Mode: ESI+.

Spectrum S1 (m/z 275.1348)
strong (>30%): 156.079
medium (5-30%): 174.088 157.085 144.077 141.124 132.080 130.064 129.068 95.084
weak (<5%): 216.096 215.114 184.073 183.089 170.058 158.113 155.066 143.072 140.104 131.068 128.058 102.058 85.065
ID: By mass alone: 132.080 C9H10N+. Formula: undetermined. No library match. Observed at 235 s.

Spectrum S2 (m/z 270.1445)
strong (>30%): 225.099 [C11H15NO4+•] 182.094 [C10H14O3+•] 168.078 [C9H12O3+•]
medium (5-30%): 270.145 [precursor] 226.103 224.141 223.082 210.123 [C10H16N3O2+ (loss of C2H4O2)] 197.109 196.071 [C8H10N3O3+ (loss of C4H10O)] 181.086 [C10H13O3+ (loss of C2H7N3O)] 180.077 [C8H10N3O2+ (loss of C4H10O2)] 170.088 169.078 167.071 [C9H11O3+] 158.057 156.079 155.071 154.063 [C8H10O3+•] 146.059 144.079 130.062 [C4H8N3O2+]
ID: Tentative composition C12H20N3O4+. Observed at 264 s.

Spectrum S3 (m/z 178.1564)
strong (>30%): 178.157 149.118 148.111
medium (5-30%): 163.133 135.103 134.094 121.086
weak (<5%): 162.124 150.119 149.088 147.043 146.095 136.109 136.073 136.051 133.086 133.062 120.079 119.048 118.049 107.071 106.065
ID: By mass alone: 163.133 C8H19O3+, 149.118 C7H17O3+, 121.086 C5H13O3+. Formula: undetermined. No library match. Observed at 231 s.

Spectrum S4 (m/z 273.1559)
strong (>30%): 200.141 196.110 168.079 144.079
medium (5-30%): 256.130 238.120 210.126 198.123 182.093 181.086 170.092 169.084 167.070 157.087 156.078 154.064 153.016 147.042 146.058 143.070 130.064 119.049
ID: By mass alone: 170.092 C7H12N3O2+. Formula: undetermined. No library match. Observed at 239 s.

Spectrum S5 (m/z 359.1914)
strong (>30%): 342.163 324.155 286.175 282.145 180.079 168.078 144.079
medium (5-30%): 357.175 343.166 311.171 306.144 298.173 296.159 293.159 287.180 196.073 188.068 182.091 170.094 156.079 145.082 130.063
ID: Mass differences fit NH3 to 342.163, H2O + NH3 to 324.155. Formula: undetermined. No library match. Observed at 257 s.

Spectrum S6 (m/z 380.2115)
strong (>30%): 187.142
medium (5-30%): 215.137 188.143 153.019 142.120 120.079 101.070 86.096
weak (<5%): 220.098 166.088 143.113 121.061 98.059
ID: By mass alone: 101.070 C4H9N2O+, 86.096 C5H12N+. Formula: undetermined. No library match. Observed at 219 s.

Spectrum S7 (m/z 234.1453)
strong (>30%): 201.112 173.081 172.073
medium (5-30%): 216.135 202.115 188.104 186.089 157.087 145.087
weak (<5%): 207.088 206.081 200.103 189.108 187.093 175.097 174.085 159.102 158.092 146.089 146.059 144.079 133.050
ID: Mass differences fit H2O to 216.135, C2H6O to 188.104. Ranked ion formulas (unconfirmed): C9H20N3O4+, score 0.63. The first would be C9H19N3O4 as [M+H]+. If C9H20N3O4+: fragment formulas: 216.135 C9H18N3O3+, 173.081 C8H13O4+, 145.087 C7H13O3+. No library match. Observed at 238 s.

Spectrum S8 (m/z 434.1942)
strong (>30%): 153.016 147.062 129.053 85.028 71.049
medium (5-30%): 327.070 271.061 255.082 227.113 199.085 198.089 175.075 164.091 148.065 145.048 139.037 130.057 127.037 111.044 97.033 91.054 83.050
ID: By mass alone: 91.054 C7H7+, 85.028 C4H5O2+. Formula: undetermined. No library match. Observed at 194 s.

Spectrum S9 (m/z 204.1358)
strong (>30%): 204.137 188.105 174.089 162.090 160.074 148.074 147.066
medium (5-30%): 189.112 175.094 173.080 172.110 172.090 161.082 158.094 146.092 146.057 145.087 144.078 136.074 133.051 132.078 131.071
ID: Mass differences fit C3H6 to 162.090, C2H6O to 158.094, C4H8 to 148.074, C5H8 to 136.074. By mass alone: 131.071 C6H11O3+. Formula: undetermined. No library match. Observed at 254 s.

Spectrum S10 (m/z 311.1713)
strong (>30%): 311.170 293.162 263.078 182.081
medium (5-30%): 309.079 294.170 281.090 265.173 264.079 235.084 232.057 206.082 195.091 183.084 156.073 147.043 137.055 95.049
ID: Mass differences fit H2O to 293.162. By mass alone: 95.049 C6H7O+. Formula: undetermined. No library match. Observed at 272 s.

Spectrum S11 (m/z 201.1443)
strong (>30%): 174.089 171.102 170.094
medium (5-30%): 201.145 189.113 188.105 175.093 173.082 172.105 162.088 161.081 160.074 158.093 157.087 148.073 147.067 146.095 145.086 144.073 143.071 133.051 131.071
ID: Formula: undetermined. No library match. Observed at 254 s.

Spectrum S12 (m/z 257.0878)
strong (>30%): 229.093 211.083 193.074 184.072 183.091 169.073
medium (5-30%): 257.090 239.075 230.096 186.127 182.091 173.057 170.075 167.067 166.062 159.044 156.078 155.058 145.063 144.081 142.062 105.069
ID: Mass differences fit CO to 229.093, CH2O2 to 211.083. Ranked ion formulas (unconfirmed): C9H13N4O5+, score 0.69. The first would be C9H12N4O5 as [M+H]+. If C9H13N4O5+: assigned ions: 229.093 C8H13N4O4+, 211.083 C8H11N4O3+, 184.072 C7H10N3O3+, 182.091 C8H12N3O2+. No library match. Observed at 210 s.

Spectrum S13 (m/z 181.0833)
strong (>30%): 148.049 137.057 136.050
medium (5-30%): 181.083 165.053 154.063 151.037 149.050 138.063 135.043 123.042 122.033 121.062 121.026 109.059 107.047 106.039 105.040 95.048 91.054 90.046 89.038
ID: By mass alone: 106.039 C5H4N3+. Ranked ion formulas (unconfirmed): C6H9N6O+, score 0.11. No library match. Observed at 195 s.

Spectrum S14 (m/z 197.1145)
strong (>30%): 179.104 [C9H16NaO2+ (loss of H2O)] 133.099 107.085 [C8H11+ (loss of CH7NaO3)] 105.069 [C8H9+ (loss of CH9NaO3)] 91.054 [C7H7+]
medium (5-30%): 182.082 161.094 146.071 135.115 135.081 134.102 131.084 123.043 119.085 [C9H11+ (loss of H7NaO3)] 119.056 117.070 109.099 109.063 105.043 93.068
weak (<5%): 95.048 [C6H7O+] 79.053 [C6H7+]
ID: Tentative composition C9H18NaO3+. Observed at 221 s.

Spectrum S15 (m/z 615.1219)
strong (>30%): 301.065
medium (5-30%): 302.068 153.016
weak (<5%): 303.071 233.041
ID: Formula: undetermined. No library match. Observed at 210 s.

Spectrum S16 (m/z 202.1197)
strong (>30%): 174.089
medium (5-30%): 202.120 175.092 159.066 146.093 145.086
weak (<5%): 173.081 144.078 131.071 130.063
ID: Tentative composition C8H16N3O3+. May be an in-source fragment. Observed at 226 s.

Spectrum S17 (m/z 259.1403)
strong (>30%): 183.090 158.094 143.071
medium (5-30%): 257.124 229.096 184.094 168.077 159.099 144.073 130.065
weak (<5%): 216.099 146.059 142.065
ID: Mass differences fit C3H9NO2 to 168.077. Ranked ion formulas (unconfirmed): C10H19N4O4+, score 0.59. The first would be C10H18N4O4 as [M+H]+. If C10H19N4O4+: assigned ions: 168.077 C7H10N3O2+, 143.071 C7H11O3+, 130.065 C9H8N+. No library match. Observed at 244 s.

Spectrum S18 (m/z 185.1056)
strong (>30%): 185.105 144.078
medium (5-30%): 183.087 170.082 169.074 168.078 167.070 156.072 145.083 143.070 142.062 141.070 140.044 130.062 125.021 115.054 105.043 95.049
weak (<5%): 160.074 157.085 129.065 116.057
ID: Mass differences fit NH3 to 168.078. By mass alone: 170.082 C8H12NO3+, 143.070 C7H11O3+, 141.070 C11H9+, 115.054 C9H7+. Formula: undetermined. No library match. Observed at 200 s.

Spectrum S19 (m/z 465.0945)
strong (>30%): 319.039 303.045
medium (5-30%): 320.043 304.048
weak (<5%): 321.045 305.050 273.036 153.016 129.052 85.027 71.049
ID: Ranked ion formulas (unconfirmed): C18H22N2NaO9S+, score 0.16. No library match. Observed at 226 s.

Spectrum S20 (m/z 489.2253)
strong (>30%): 211.165 [C11H24NaO2+] 193.156 [C11H22NaO+] 175.145 153.016 [C5H6NaO4+] 135.115 109.101 [C8H13+]
medium (5-30%): 212.171 194.157 165.162 163.037 [C7H8NaO3+] 153.122 151.147 [C11H19+] 151.111 [C10H15O+] 149.130 145.048 [C4H10NaO4+] 137.095 [C7H14NaO+] 136.118 133.098 127.037 [C4H8NaO3+] 119.086 [C9H11+] 107.085 [C8H11+] 95.085 [C7H11+]
ID: Tentative composition C28H34NaO6+. Observed at 249 s.

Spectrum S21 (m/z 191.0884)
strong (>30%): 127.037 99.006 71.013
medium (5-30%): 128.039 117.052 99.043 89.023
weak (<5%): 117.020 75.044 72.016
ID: Formula: undetermined. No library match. Observed at 205 s.

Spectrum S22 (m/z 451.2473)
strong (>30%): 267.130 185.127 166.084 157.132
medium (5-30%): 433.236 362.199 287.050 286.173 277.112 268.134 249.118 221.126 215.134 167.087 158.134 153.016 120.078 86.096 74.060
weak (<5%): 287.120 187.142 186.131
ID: By mass alone: 86.096 C5H12N+, 74.060 C3H8NO+. Formula: undetermined. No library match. Observed at 228 s.

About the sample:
Source given for the study: food metagenome
MS platform: maXis
Preparation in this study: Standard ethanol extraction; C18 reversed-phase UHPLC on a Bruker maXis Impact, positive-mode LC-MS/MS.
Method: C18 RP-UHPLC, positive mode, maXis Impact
Extract: ethanol
Material: sumac
Data set: GFOP - Food - Plate10 complex condiments
Accession: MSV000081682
